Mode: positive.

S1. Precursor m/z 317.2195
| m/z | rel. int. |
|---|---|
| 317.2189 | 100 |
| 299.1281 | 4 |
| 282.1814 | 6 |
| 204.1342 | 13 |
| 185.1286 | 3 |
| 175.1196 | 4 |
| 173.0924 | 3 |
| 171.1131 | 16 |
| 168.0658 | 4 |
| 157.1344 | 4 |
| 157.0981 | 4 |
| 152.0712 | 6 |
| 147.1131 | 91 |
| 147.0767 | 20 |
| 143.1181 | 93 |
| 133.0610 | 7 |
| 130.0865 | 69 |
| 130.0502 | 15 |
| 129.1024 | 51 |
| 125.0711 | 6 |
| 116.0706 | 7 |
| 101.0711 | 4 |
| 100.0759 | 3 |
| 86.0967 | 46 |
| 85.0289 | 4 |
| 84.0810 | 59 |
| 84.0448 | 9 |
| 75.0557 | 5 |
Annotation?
Tentatively isoleucylglycyllysine, CCC(C)C(N)C(=O)NCC(=O)NC(CCCCN)C(=O)O or a related isomer (C14H28N4O4, [M+H]+). Likely class: Polypeptides. Confidence 0.51. Observed at 35 s.
Peaks:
- m/z 317.2189 C14H29N4O4+ precursor
- m/z 282.1814 C14H24N3O3+ loss of H2O + NH3
- m/z 204.1342 C8H18N3O3+
- m/z 175.1196 C6H15N4O2+
- m/z 171.1131 C8H15N2O2+
- m/z 168.0658 C8H10NO3+
- m/z 157.1344 C8H17N2O+
- m/z 152.0712 C8H10NO2+
- m/z 147.1131 C6H15N2O2+
- m/z 147.0767 C5H11N2O3+
- m/z 143.1181 C7H15N2O+
- m/z 133.0610 C4H9N2O3+
- m/z 130.0865 C6H12NO2+
- m/z 130.0502 C5H8NO3+
- m/z 129.1024 C6H13N2O+
- m/z 125.0711 C6H9N2O+
- m/z 116.0706 C5H10NO2+
- m/z 86.0967 C5H12N+
- m/z 84.0810 C5H10N+
- m/z 84.0448 C4H6NO+
- m/z 75.0557 C2H7N2O+
Candidates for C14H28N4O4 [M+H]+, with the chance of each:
- leucylglycyllysine, CC(C)CC(N)C(=O)NCC(=O)NC(CCCCN)C(=O)O 0.09
- isoleucylglycyllysine, CCC(C)C(N)C(=O)NCC(=O)NC(CCCCN)C(=O)O 0.07
- glycylisoleucyllysine, CCC(C)C(NC(=O)CN)C(=O)NC(CCCCN)C(=O)O 0.04
- not listed 0.80

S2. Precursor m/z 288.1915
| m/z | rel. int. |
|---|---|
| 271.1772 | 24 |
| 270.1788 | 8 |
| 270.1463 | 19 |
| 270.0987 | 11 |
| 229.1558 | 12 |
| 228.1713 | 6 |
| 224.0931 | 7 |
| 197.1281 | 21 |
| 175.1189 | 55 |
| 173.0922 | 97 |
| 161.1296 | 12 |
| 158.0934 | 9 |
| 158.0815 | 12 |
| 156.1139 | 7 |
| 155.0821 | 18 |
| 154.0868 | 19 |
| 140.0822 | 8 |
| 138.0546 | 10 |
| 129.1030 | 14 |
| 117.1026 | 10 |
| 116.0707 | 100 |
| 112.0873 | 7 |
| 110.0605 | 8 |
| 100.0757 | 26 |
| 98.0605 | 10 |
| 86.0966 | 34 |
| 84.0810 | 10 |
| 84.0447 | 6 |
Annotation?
Mass differences fit C3H9NO2 to 197.1281. By mass alone: 173.0922 C7H13N2O3+, 158.0815 C7H12NO3+, 155.0821 C7H11N2O2+, 154.0868 C8H12NO2+, 140.0822 C6H10N3O+, 129.1030 C6H13N2O+, 117.1026 C5H13N2O+, 116.0707 C5H10NO2+, 112.0873 C5H10N3+, 110.0605 C6H8NO+, 100.0757 C5H10NO+, 98.0605 C5H8NO+, 86.0966 C5H12N+, 84.0810 C5H10N+, 84.0447 C4H6NO+. Often a marker: 86.0966 (leucine or isoleucine immonium); isomers are possible. Formula: undetermined. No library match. Observed at 37 s.

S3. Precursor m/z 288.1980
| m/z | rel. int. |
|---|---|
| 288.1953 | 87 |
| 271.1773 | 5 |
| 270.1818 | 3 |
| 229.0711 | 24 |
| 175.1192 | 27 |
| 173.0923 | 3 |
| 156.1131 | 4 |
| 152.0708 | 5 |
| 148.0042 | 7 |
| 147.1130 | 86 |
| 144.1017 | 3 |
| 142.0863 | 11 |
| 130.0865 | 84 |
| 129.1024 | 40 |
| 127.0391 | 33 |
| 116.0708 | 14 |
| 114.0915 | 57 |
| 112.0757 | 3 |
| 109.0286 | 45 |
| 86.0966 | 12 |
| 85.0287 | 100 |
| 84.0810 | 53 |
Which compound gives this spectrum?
By mass alone: 152.0708 C8H10NO2+, 142.0863 C7H12NO2+, 130.0865 C6H12NO2+, 116.0708 C5H10NO2+, 114.0915 C6H12NO+, 86.0966 C5H12N+, 85.0287 C4H5O2+, 84.0810 C5H10N+. Often a marker: 84.0810 (lysine or pipecolate immonium); isomers are possible. Formula: undetermined. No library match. Observed at 46 s.

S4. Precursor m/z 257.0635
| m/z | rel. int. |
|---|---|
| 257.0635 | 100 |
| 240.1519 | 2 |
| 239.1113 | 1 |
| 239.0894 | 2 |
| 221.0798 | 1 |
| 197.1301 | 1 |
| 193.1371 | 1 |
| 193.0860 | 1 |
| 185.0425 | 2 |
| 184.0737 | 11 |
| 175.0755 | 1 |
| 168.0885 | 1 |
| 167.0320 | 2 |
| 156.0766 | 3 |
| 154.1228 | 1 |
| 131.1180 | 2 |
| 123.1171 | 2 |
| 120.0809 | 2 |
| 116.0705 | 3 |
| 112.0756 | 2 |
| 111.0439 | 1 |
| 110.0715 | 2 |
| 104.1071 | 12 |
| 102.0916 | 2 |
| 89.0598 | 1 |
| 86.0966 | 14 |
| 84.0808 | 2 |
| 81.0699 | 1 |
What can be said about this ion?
By mass alone: 110.0715 C5H8N3+, 89.0598 C4H9O2+. Often a marker: 110.0715 (histidine immonium); isomers are possible. Formula: undetermined. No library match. Observed at 122 s.

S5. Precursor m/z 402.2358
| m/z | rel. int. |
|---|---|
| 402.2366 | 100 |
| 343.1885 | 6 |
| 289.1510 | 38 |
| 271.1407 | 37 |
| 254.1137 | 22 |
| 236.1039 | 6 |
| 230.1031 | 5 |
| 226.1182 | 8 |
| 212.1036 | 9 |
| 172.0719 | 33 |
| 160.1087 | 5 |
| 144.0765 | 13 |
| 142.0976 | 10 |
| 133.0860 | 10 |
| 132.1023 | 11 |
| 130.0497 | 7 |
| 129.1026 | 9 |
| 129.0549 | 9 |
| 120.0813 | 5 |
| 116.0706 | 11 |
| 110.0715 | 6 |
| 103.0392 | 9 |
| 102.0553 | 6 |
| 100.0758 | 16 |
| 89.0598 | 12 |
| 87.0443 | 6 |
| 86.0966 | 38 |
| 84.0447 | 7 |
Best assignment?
By mass alone: 172.0719 C6H10N3O3+, 144.0765 C5H10N3O2+, 142.0976 C6H12N3O+, 133.0860 C6H13O3+, 132.1023 C6H14NO2+, 130.0497 C5H8NO3+, 129.1026 C6H13N2O+, 129.0549 C6H9O3+, 120.0813 C8H10N+, 116.0706 C5H10NO2+, 110.0715 C5H8N3+, 103.0392 C4H7O3+, 102.0553 C4H8NO2+, 100.0758 C5H10NO+, 89.0598 C4H9O2+, 87.0443 C4H7O2+, 86.0966 C5H12N+, 84.0447 C4H6NO+. Often a marker: 133.0860 (polyethylene glycol unit), 89.0598 (polyethylene glycol unit), 86.0966 (leucine or isoleucine immonium); isomers are possible. Formula candidates: C17H32N5O6+ (score 0.16, explains 100%). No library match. Observed at 126 s.

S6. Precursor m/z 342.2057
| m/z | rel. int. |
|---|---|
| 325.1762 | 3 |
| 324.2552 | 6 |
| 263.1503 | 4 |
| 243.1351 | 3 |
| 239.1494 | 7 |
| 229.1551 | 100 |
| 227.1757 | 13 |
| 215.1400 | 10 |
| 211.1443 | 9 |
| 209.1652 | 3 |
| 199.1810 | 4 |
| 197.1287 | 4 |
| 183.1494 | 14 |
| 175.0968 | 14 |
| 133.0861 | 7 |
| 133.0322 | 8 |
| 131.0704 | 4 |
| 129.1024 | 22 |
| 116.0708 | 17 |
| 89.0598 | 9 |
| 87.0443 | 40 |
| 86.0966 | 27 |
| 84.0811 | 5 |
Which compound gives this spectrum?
By mass alone: 133.0861 C6H13O3+, 129.1024 C6H13N2O+, 116.0708 C5H10NO2+, 89.0598 C4H9O2+, 87.0443 C4H7O2+, 86.0966 C5H12N+. Often a marker: 86.0966 (leucine or isoleucine immonium); isomers are possible. Formula: undetermined. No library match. Observed at 131 s.

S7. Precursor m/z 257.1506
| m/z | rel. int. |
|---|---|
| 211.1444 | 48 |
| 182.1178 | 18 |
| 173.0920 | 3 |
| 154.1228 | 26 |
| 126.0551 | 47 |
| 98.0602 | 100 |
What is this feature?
Ion C12H21N2O4+, likely [M+H]+ of C12H20N2O4; structure open. Likely class: Carboxylic acids and derivatives. Confidence 0.89. Observed at 135 s.
Peaks:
- m/z 211.1444 C11H19N2O2+ loss of CH2O2
- m/z 182.1178 C10H16NO2+ loss of C2H5NO2
- m/z 154.1228 C9H16NO+
- m/z 126.0551 C6H8NO2+
- m/z 98.0602 C5H8NO+
Candidates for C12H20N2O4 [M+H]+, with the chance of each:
- CCC(C)C(NC(=O)CN1CCCC1=O)C(=O)O 0.16
- CCC(C)C(NC(=O)C1CCCN1C=O)C(=O)O (in silico) 0.12
- not listed 0.72

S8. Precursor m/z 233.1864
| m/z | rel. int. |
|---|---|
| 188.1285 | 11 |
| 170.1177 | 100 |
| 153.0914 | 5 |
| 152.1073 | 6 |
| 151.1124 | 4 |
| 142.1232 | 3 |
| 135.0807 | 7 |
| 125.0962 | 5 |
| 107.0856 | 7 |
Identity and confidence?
Ion C11H25N2O3+, likely [M+NH4]+ of C11H21NO3; structure open. Confidence 0.85. Observed at 137 s.
Peaks:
- m/z 188.1285 C9H18NO3+ loss of C2H7N
- m/z 170.1177 C9H16NO2+ loss of C2H9NO
- m/z 152.1073 C9H14NO+ loss of C2H11NO2
- m/z 125.0962 C8H13O+
- m/z 107.0856 C8H11+
Candidates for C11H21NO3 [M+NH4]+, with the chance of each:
- ethyl 9-amino-9-oxononanoate, CCOC(=O)CCCCCCCC(N)=O 0.11
- not listed 0.89

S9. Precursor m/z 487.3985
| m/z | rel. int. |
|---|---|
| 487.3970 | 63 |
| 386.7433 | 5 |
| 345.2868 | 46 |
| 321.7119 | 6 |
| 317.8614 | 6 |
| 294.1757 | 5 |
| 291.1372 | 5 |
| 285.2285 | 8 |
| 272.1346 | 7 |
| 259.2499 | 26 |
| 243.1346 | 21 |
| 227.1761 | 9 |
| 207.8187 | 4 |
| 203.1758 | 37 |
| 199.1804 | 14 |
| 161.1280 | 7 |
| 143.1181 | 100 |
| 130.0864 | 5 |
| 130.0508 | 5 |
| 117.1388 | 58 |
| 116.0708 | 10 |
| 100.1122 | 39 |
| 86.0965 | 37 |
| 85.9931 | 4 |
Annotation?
By mass alone: 143.1181 C7H15N2O+, 117.1388 C6H17N2+, 116.0708 C5H10NO2+, 100.1122 C6H14N+, 86.0965 C5H12N+. Often a marker: 86.0965 (leucine or isoleucine immonium); isomers are possible. Formula: undetermined. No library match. Observed at 141 s.

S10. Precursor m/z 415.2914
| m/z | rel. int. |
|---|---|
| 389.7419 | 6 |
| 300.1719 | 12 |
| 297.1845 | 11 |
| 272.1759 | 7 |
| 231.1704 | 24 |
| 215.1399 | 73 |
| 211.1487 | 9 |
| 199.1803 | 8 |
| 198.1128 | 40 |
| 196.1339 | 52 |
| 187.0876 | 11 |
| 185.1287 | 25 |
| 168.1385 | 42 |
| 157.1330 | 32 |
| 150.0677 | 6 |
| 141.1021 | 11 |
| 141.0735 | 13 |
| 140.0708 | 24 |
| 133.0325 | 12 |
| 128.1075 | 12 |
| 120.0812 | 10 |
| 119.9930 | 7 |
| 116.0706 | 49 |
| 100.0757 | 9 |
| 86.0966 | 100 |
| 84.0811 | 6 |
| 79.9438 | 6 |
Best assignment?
Ion C20H39N4O5+, likely [M+H]+ of C20H38N4O5; structure open. Likely class: Polypeptides. Confidence 0.89. Observed at 141 s.
Peaks:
- m/z 297.1845 C18H23N3O+•
- m/z 231.1704 C11H23N2O3+
- m/z 215.1399 C10H19N2O3+
- m/z 211.1487 C16H19+
- m/z 199.1803 C11H23N2O+
- m/z 198.1128 C10H16NO3+
- m/z 196.1339 C11H18NO2+
- m/z 187.0876 C11H11N2O+
- m/z 185.1287 C9H17N2O2+
- m/z 168.1385 C10H18NO+
- m/z 157.1330 C8H17N2O+
- m/z 141.1021 C7H13N2O+
- m/z 140.0708 C7H10NO2+
- m/z 128.1075 C7H14NO+
- m/z 120.0812 C8H10N+
- m/z 119.9930 C2H2NO5+
- m/z 116.0706 C5H10NO2+
- m/z 100.0757 C5H10NO+
- m/z 86.0966 C5H12N+
- m/z 84.0811 C5H10N+

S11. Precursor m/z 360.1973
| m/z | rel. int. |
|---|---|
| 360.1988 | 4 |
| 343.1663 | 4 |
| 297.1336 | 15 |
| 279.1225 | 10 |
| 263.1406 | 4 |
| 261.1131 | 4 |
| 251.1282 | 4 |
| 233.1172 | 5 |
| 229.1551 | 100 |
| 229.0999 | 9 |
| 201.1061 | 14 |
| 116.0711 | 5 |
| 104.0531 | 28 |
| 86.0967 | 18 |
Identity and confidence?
Tentatively Met-Pro-Ile, CCC(C)C(NC(=O)C1CCCN1C(=O)C(N)CCSC)C(=O)O or a related isomer (C16H29N3O4S, [M+H]+). Confidence 0.52. Observed at 141 s.
Peaks:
- m/z 360.1988 C16H30N3O4S+ precursor
- m/z 251.1282 C14H19O4+
- m/z 233.1172 C14H17O3+
- m/z 229.1551 C11H21N2O3+
- m/z 229.0999 C10H17N2O2S+
- m/z 201.1061 C9H17N2OS+
- m/z 116.0711 C5H10NO2+
- m/z 104.0531 C4H10NS+
- m/z 86.0967 C5H12N+
Candidates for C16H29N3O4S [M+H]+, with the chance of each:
- Met-Pro-Ile, CCC(C)C(NC(=O)C1CCCN1C(=O)C(N)CCSC)C(=O)O 0.22
- Met-Pro-Leu, CSCCC(N)C(=O)N1CCCC1C(=O)NC(CC(C)C)C(=O)O 0.17
- not listed 0.61

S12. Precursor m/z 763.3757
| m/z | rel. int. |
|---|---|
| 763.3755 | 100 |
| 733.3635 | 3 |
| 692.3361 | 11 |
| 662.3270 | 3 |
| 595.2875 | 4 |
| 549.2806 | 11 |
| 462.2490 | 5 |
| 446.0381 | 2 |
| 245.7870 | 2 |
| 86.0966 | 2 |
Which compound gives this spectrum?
Tentative composition C36H52N8NaO9+. This scan alone may not settle the call. Confidence 0.79. Observed at 142 s.
Peaks:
- m/z 763.3755 C36H52N8NaO9+ precursor
- m/z 733.3635 C35H50N8NaO8+ loss of CH2O
- m/z 692.3361 C33H47N7NaO8+ loss of C3H5NO
- m/z 662.3270 C32H45N7NaO7+
- m/z 86.0966 C5H12N+

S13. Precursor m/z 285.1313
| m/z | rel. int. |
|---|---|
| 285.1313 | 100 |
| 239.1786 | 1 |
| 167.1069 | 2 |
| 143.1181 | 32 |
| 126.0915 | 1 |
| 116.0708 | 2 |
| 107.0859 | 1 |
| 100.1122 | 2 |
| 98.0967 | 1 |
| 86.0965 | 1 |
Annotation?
Composition C12H22NaO6+; not identified further. This ion alone may not settle the call. Observed at 144 s.

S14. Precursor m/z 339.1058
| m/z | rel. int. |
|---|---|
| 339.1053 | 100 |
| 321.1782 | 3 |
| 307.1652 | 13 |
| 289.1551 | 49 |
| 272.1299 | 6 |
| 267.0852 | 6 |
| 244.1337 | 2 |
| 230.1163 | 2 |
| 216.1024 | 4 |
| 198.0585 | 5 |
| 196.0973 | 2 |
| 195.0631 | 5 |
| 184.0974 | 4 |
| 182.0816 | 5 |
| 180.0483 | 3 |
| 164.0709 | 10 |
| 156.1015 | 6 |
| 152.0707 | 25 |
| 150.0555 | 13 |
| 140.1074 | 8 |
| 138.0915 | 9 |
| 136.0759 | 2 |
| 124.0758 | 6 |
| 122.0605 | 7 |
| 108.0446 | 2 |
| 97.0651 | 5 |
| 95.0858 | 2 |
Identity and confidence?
By mass alone: 152.0707 C8H10NO2+, 138.0915 C8H12NO+, 124.0758 C7H10NO+, 122.0605 C7H8NO+, 97.0651 C6H9O+. Formula: undetermined. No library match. Observed at 152 s.

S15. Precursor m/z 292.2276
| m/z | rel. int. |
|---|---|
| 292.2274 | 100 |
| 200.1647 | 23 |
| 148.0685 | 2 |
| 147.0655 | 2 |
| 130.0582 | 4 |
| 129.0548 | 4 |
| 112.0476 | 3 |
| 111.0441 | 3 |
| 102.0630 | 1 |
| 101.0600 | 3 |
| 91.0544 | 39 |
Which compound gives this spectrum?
Ion C18H30NO2+, likely [M]+ of C18H30NO2; structure open. Confidence 0.80. Observed at 160 s.
Peaks:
- m/z 292.2274 C18H30NO2+ precursor
- m/z 200.1647 C11H22NO2+ loss of C7H8
- m/z 111.0441 C6H7O2+
- m/z 101.0600 C5H9O2+
- m/z 91.0544 C7H7+
Candidates, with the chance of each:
- C[N+](C)(CCCCCCCCC(=O)O)Cc1ccccc1 as [M]+ (in silico) 0.14
- 11-(benzylamino)undecanoic acid, O=C(O)CCCCCCCCCCNCc1ccccc1 as [M+H]+ 0.03
- not listed 0.83

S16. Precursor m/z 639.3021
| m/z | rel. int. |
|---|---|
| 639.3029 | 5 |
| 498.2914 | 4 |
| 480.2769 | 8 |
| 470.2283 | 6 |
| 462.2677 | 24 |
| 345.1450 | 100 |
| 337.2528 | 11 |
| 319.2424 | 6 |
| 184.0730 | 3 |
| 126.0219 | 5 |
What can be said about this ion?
Tentative composition C33H43N4O9+. Confidence 0.59. Observed at 167 s.
Peaks:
- m/z 639.3029 C33H43N4O9+ precursor
- m/z 480.2769 C29H38NO5+
- m/z 470.2283 C25H32N3O6+
- m/z 345.1450 C18H21N2O5+
- m/z 337.2528 C24H33O+
- m/z 319.2424 C24H31+

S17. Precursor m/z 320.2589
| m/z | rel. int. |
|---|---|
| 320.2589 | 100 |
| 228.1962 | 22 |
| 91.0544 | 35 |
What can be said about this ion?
Composition C20H34NO2+; not identified further. Confidence 0.99. Observed at 196 s.
Peaks:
- m/z 320.2589 C20H34NO2+ precursor
- m/z 228.1962 C13H26NO2+ loss of C7H8
- m/z 91.0544 C7H7+
Candidates, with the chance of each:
- CC1CC(C)(C)OC(C(C)(C)C[N+](C)(C)Cc2ccccc2)O1 as [M]+ 0.22
- benzyl-dimethyl-(2-nonoxy-2-oxoethyl)azanium, CCCCCCCCCOC(=O)C[N+](C)(C)Cc1ccccc1 as [M]+ 0.11
- benzyl N-dodecylcarbamate, CCCCCCCCCCCCNC(=O)OCc1ccccc1 as [M+H]+ 0.06
- not listed 0.61

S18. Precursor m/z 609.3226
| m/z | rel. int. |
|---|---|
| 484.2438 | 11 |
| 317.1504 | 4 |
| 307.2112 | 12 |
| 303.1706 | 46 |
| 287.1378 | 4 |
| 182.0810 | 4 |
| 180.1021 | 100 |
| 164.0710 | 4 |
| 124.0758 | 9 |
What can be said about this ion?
By mass alone: 124.0758 C7H10NO+. Formula: undetermined. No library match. Observed at 206 s.

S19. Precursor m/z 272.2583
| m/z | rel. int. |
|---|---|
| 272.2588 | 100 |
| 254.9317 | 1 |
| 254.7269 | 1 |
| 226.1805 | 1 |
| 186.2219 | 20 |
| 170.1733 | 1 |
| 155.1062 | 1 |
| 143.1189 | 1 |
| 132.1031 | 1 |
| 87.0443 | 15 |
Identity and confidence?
Likely 3-carboxypropyl-decyl-dimethylazanium, CCCCCCCCCC[N+](C)(C)CCCC(=O)O or a close isomer (C16H34NO2, [M]+). Confidence 0.76. Observed at 220 s.
Peaks:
- m/z 272.2588 C16H34NO2+ precursor
- m/z 186.2219 C12H28N+ loss of C4H6O2
- m/z 87.0443 C4H7O2+
Candidates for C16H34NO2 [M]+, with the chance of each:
- 3-carboxypropyl-decyl-dimethylazanium, CCCCCCCCCC[N+](C)(C)CCCC(=O)O 0.76
- not listed 0.24

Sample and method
Sample origin: Mus musculus
Acquired on: Q Exactive
Material: feces
Data set: IHCair BSH mouse fecal QE
